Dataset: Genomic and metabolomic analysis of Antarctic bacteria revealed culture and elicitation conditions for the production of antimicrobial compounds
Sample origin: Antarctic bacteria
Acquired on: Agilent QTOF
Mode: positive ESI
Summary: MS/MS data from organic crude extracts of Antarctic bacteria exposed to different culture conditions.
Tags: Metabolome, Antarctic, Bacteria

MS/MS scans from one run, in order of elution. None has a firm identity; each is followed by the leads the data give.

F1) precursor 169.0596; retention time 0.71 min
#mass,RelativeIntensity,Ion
56.0483,0.204,C3H6N+
70.0648,0.073,C4H8N+
85.0133,0.047,
85.0391,0.054,C3H5N2O+
86.0945,0.069,
95.0604,0.256,C5H7N2+
97.0763,0.549,C5H9N2+
98.0791,0.074,
114.9278,0.050,
123.0569,0.131,
125.0710,1.000,C6H9N2O+
126.0743,0.072,
126.0900,0.064,
139.0461,0.126,
141.0559,0.050,
151.0498,0.114,C7H7N2O2+
152.0490,0.075,
153.0580,0.050,
ID: Ion C7H9N2O3+, likely [M+H]+ of C7H8N2O3; structure open. (p = 0.89)

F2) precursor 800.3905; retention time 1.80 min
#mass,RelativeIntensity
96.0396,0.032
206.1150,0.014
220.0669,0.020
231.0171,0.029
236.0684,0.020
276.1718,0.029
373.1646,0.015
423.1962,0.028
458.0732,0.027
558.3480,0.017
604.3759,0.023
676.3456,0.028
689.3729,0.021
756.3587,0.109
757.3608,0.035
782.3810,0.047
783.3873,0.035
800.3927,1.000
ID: Mass differences fit H2O to 782.3810. No formula scored well. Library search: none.

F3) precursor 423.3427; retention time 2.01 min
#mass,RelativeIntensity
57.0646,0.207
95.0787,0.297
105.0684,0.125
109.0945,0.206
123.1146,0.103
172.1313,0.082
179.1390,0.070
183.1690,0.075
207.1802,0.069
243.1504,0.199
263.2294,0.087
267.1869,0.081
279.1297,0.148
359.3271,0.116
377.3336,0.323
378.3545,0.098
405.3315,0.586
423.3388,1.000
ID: Mass differences fit H2O to 405.3315, CH2O2 + H2O to 359.3271. No formula scored well. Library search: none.

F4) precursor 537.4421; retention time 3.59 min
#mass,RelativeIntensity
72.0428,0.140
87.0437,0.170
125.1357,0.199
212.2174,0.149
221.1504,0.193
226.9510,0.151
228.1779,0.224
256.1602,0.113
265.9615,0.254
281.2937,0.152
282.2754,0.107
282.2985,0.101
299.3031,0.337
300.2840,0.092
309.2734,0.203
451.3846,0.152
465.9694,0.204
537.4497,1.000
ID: Fragments with one fitting formula: 87.0437 C4H7O2+, 72.0428 C3H6NO+. No formula scored well. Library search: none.
